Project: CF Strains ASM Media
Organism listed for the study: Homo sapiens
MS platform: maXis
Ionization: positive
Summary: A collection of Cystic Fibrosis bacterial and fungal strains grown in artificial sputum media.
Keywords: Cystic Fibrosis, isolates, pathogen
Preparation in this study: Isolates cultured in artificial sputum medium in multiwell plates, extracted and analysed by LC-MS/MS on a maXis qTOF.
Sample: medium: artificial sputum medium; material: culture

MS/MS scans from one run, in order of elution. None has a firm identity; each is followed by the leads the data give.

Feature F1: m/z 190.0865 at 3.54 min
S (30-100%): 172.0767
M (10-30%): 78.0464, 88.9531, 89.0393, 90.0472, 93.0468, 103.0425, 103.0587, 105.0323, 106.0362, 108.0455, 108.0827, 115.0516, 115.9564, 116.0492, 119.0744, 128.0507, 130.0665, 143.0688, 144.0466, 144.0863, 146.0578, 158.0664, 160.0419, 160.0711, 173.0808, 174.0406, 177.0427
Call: Likely formula C11H11NO2 ([M+H]+, ion C11H12NO2+). Much of the strong signal is not assigned to this ion.

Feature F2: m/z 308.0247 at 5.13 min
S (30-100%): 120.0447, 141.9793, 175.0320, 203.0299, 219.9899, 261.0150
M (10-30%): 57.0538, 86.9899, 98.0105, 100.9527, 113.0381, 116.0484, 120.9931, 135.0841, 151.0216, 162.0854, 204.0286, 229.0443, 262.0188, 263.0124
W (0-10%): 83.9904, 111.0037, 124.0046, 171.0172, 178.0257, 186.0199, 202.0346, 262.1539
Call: Formula: undetermined. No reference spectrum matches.

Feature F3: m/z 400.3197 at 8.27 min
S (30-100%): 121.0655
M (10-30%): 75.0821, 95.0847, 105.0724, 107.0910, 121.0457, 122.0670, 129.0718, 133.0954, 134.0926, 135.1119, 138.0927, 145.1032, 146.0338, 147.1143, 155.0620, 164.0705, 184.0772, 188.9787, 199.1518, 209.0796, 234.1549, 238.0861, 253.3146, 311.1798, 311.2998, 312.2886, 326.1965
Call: Small ions: 138.0927 C8H12NO+, 135.1119 C5H15N2O2+. Formula: undetermined. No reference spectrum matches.

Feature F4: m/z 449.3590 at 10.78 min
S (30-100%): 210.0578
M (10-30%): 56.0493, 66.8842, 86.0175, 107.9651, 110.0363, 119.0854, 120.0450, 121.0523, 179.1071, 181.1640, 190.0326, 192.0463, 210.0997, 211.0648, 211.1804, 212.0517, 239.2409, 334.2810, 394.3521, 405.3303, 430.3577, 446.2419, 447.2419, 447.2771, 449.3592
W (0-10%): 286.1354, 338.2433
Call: Small ions: 119.0854 C9H11+, 56.0493 C3H6N+. Formula: undetermined. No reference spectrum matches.
